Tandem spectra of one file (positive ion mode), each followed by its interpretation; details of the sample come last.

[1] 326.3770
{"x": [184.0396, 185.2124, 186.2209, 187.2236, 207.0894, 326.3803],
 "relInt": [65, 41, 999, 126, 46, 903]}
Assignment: Tentative formulas, best first: C22H48N+ (score 0.49, explains 49%). RT 765 s.

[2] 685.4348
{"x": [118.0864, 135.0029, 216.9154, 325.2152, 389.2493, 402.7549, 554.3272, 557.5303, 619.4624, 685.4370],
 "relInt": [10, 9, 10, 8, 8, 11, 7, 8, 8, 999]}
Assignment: Best ion formula, uncertain: C42H63NaO4P+. Another ion of the same compound would help confirm this. RT 703 s.

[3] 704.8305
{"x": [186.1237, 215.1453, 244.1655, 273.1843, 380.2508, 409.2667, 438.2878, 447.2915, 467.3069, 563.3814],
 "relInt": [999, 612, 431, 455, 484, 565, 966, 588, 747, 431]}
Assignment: Unknown. RT 766 s.

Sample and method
Organism: Mus musculus
Instrument: maXis
Preparation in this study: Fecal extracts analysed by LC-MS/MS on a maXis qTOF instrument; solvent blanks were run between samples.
Run details: time: 48 hours; material: feces; method: maXis qTOF, LC-MS/MS; treatment: antibiotics (ampicillin, vancomycin, neomycin, metronidazole) and bile acid gavage
Title: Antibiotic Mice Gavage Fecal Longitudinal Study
